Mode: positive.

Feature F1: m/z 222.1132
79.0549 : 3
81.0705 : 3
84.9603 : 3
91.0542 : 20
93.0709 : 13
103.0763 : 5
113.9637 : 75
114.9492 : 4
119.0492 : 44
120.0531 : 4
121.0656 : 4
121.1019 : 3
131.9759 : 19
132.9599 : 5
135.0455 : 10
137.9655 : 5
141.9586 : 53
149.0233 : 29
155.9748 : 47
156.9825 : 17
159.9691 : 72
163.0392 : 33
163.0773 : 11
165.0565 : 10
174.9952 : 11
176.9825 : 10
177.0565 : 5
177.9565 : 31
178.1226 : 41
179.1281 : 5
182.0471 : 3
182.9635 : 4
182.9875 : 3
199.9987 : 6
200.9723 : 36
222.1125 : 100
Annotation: Tentative composition C12H16NO3+. This scan alone may not settle the call. Some main peaks are unassigned, so the spectrum may be mixed. RT = 272 s

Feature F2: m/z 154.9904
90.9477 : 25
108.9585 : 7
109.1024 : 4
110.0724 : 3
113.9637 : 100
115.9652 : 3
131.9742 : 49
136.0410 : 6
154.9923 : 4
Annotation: Reads as inorganic or metal-containing ion. Confidence 0.80. RT = 268 s

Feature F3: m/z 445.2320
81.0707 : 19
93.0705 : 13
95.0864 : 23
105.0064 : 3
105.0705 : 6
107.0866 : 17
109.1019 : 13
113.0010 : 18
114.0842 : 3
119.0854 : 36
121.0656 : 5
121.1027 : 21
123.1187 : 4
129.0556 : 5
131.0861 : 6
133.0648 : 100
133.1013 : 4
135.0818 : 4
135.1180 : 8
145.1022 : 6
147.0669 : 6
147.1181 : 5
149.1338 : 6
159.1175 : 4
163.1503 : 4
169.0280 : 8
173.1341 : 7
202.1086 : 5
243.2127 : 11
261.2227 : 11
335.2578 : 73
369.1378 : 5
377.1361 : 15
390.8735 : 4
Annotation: Tentative composition C24H33N2O6+. Confidence 0.51. RT = 265 s.
Assigned peaks: 81.0707 = C6H9+; 93.0705 = C7H9+; 95.0864 = C7H11+; 105.0705 = C8H9+; 109.1019 = C8H13+; 119.0854 = C9H11+; 121.0656 = C8H9O+; 129.0556 = C6H9O3+; 131.0861 = C10H11+; 133.0648 = C9H9O+; 133.1013 = C10H13+; 145.1022 = C11H13+; 159.1175 = C12H15+; 202.1086 = C9H16NO4+; 261.2227 = C18H29O+

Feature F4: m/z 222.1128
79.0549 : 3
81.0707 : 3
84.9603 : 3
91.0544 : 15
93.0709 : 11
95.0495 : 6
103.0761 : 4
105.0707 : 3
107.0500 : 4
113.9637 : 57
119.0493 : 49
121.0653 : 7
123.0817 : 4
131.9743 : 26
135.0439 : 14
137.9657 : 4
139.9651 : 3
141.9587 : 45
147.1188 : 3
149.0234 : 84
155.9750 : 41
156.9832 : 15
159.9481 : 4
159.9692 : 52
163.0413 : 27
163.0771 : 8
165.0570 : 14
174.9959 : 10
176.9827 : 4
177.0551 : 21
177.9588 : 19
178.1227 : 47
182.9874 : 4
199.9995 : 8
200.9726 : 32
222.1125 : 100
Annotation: Ion formula C12H16NO3+; adduct and structure open. This scan alone may not settle the call. RT = 265 s

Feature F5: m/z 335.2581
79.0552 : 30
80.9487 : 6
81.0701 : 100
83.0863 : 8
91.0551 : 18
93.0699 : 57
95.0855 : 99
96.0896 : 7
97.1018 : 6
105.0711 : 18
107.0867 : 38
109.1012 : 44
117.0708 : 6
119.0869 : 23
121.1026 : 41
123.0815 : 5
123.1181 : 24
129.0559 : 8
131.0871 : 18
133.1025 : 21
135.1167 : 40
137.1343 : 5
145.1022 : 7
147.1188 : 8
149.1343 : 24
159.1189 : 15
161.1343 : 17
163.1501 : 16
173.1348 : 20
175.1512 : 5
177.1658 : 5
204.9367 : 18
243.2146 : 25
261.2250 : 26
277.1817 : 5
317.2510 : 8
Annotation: Tentative formulas, best first: C21H35O3+ (44% of fragment height). Under C21H35O3+: main product ions: 145.1022 C11H13+, 135.1167 C10H15+, 123.0815 C8H11O+, 117.0708 C9H9+, 109.1012 C8H13+, 97.1018 C7H13+, 95.0855 C7H11+, 93.0699 C7H9+, 91.0551 C7H7+, 83.0863 C6H11+, 81.0701 C6H9+, 79.0552 C6H7+. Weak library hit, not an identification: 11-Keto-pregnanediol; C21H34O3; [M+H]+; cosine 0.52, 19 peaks. RT = 269 s

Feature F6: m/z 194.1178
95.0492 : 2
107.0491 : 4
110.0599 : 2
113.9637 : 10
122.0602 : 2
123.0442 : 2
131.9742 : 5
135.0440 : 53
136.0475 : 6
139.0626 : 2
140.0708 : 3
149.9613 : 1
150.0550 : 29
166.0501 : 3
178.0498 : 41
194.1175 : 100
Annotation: Likely formula C11H15NO2 ([M+H]+, ion C11H16NO2+). Confidence 0.74. RT = 269 s.
Assigned peaks: 95.0492 = C6H7O+ (loss of C5H9NO); 107.0491 = C7H7O+ (loss of C4H9NO); 122.0602 = C7H8NO+ (loss of C4H8O); 135.0440 = C8H7O2+ (loss of C3H9N); 140.0708 = C7H10NO2+ (loss of C4H6); 150.0550 = C8H8NO2+ (loss of C3H8); 194.1175 = C11H16NO2+ (precursor)

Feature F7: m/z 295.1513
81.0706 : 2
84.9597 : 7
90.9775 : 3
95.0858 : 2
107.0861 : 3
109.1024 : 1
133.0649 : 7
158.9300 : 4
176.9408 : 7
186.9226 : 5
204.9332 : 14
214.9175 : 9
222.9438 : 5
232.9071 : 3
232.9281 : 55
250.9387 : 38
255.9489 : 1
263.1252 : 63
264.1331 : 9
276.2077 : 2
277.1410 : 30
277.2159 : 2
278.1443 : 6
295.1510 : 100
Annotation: Likely formula C14H24O5 ([M+Na]+, ion C14H24NaO5+). RT = 267 s

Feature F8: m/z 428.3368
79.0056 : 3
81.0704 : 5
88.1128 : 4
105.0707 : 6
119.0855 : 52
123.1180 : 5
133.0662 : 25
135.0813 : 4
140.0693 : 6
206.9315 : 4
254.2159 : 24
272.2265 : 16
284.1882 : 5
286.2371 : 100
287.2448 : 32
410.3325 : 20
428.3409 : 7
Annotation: Tentative composition C24H46NO5+. Confidence 0.51. RT = 258 s.
Assigned peaks: 81.0704 = C6H9+; 88.1128 = C5H14N+; 105.0707 = C8H9+; 119.0855 = C9H11+; 286.2371 = C16H32NO3+; 428.3409 = C24H46NO5+ (precursor)

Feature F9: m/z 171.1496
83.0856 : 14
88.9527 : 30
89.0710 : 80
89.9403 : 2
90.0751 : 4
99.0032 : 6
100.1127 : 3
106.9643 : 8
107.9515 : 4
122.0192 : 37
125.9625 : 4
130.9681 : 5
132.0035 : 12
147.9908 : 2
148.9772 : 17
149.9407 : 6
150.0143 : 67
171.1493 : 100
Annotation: Tentative composition C9H19N2O+. This spectrum alone may not be enough to confirm it. RT = 273 s

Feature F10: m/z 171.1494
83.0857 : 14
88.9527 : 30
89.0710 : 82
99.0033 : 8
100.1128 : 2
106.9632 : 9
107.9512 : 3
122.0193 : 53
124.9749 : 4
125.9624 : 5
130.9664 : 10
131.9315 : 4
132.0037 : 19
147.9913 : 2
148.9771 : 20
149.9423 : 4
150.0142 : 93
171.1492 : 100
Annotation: Tentative composition C9H19N2O+. This spectrum alone may not be enough to confirm it. Some main peaks are unassigned, so the spectrum may be mixed. RT = 260 s

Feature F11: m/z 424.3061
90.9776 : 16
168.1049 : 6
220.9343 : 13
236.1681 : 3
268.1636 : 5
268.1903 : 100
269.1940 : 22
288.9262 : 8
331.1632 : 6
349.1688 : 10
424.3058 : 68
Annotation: Tentative composition C24H42NO5+. Another ion of the same compound would help confirm this. Confidence 0.73. RT = 273 s.
Assigned peaks: 268.1903 = C15H26NO3+; 424.3058 = C24H42NO5+ (precursor)

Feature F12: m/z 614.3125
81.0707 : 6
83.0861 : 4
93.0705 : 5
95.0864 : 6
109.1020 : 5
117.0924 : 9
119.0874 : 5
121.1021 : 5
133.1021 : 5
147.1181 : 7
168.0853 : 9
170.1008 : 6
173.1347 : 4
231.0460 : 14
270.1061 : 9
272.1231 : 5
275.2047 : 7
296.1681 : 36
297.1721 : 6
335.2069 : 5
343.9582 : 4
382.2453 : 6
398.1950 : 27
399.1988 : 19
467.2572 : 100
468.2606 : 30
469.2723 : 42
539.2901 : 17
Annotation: Tentative composition C29H48N3O9S+. Another ion of the same compound would help confirm this. Confidence 0.54. RT = 265 s.
Assigned peaks: 81.0707 = C6H9+; 83.0861 = C6H11+; 93.0705 = C7H9+; 95.0864 = C7H11+; 109.1020 = C8H13+; 121.1021 = C9H13+; 133.1021 = C10H13+; 170.1008 = C9H16NS+; 231.0460 = C4H11N2O9+; 270.1061 = C15H16N3S+; 275.2047 = C15H31O2S+; 296.1681 = C16H26NO2S+; 335.2069 = C16H31O7+; 382.2453 = C17H36NO8+; 398.1950 = C15H32N3O7S+; 399.1988 = C18H29N3O7+•; 467.2572 = C24H39N2O5S+

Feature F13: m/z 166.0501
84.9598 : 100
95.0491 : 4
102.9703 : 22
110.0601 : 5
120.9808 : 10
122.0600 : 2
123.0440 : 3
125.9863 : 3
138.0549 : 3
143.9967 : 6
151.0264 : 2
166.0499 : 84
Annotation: Likely calcium adduct ion: CaC2H12N3O3+. Confidence 0.59. RT = 270 s

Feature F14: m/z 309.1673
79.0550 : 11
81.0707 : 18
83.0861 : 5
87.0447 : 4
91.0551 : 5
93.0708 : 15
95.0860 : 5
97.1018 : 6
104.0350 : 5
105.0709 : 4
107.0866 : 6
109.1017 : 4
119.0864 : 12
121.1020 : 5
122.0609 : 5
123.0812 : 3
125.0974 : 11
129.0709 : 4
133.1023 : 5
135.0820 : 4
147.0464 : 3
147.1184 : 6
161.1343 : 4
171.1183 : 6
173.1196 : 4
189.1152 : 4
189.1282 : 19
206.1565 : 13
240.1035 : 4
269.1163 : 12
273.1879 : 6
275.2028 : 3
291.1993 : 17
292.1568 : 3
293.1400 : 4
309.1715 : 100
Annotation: Low-mass fragments fit 123.0812 C8H11O+, 121.1020 C9H13+, 119.0864 C9H11+, 109.1017 C8H13+, 104.0350 C3H6NO3+, 97.1018 C7H13+, 95.0860 C7H11+, 93.0708 C7H9+, 91.0551 C7H7+, 87.0447 C4H7O2+, 83.0861 C6H11+, 81.0707 C6H9+, 79.0550 C6H7+. RT = 257 s

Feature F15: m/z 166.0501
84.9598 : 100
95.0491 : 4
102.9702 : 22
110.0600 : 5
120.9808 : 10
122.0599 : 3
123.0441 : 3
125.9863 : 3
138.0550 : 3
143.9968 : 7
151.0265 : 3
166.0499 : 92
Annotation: Likely calcium adduct ion: CaC2H12N3O3+. Confidence 0.59. RT = 264 s

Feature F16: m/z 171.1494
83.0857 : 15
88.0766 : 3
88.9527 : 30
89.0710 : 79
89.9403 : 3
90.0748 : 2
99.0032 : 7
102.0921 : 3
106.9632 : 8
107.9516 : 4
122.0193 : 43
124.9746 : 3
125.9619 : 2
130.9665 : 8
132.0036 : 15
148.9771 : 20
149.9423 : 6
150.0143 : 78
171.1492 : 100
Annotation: Tentative composition C9H19N2O+. This spectrum alone may not be enough to confirm it. RT = 267 s

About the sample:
Organism or sample type: Zea mays with Bacillus subtilis
Instrument: Q-Exactive
Preparation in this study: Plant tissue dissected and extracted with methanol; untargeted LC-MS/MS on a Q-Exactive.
Treatment: Bacillus subtilis inoculation
Material: corn plant tissue
Extract: methanol
Project: Corn-Bacillus Interaction V
